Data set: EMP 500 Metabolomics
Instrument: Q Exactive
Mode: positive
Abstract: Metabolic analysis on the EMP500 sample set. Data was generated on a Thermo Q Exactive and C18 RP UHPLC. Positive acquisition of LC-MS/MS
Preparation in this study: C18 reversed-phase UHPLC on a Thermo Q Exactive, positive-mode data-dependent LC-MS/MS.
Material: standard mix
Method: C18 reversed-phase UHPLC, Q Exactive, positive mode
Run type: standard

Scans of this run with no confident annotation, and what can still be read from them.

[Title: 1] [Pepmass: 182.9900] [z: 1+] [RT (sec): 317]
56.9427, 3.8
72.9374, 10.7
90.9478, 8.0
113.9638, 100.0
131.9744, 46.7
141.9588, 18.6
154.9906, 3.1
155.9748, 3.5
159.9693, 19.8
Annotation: Likely inorganic or metal-containing ion.

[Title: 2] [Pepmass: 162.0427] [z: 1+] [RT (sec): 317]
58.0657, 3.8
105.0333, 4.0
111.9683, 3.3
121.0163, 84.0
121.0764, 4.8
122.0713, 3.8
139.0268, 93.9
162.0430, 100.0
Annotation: Probably not a sample metabolite as such: calcium adduct ion, CaC2H10N4O2+.

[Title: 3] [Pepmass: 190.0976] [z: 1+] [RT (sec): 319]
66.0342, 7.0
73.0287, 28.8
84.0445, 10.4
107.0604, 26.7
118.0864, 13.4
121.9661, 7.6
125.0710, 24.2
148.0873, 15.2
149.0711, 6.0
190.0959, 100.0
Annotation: Neutral losses: C2H2O to 148.0873. By mass alone: 107.0604 C6H7N2+, 84.0445 C4H6NO+, 66.0342 C4H4N+. Possible markers: 84.0445 (glutamate or glutamine fragment). No confident formula. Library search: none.

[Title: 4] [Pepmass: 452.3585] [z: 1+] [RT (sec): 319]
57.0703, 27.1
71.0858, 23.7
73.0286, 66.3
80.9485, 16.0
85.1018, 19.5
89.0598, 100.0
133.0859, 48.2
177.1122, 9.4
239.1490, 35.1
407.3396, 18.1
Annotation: Likely formula C23H46O7 ([M+NH4]+, ion C23H50NO7+). Class: Carboxylic acids and derivatives.
Assigned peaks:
57.0703 C4H9+
71.0858 C5H11+
73.0286 C3H5O2+
85.1018 C6H13+
89.0598 C4H9O2+
133.0859 C6H13O3+
177.1122 C8H17O4+
239.1490 C10H23O6+
Candidates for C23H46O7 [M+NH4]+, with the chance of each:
CCCCCCCCCCCCOCCOCCOCCOCCOCCOC=O (in silico) 0.09
C=CCCCCCCCCCOCCOCCOCCOCCOCCOCCO 0.07
something else 0.84

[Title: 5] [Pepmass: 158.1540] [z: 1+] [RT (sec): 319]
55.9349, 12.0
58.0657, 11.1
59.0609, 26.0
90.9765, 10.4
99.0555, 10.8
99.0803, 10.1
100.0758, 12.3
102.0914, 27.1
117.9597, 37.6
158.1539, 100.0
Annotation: Tentative composition C9H20NO+.

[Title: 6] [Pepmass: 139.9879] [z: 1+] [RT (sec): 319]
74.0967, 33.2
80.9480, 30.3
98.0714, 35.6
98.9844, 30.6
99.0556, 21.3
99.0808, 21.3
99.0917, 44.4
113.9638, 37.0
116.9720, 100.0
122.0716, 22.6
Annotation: Likely inorganic or metal-containing ion. A better scan would help confirm this.

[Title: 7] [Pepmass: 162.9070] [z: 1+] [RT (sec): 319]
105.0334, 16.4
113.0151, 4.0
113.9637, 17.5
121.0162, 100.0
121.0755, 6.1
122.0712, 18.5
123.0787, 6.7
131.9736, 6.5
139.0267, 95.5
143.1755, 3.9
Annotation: No confident formula. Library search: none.

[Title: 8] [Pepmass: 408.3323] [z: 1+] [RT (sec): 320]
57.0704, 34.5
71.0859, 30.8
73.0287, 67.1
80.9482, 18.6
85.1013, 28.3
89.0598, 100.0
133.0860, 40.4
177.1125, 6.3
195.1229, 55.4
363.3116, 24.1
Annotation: Tentatively 2-[2-[2-(2-dodecoxyethoxy)ethoxy]ethoxy]ethyl formate, CCCCCCCCCCCCOCCOCCOCCOCCOC=O or a related isomer (C21H42O6, [M+NH4]+). Class: Carboxylic acids and derivatives.
Assigned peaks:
57.0704 C4H9+
71.0859 C5H11+
73.0287 C3H5O2+
85.1013 C6H13+
195.1229 C8H19O5+
363.3116 C20H43O5+
Candidates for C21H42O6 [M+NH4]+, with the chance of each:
2-[2-[2-(2-dodecoxyethoxy)ethoxy]ethoxy]ethyl formate, CCCCCCCCCCCCOCCOCCOCCOCCOC=O 0.70
something else 0.30
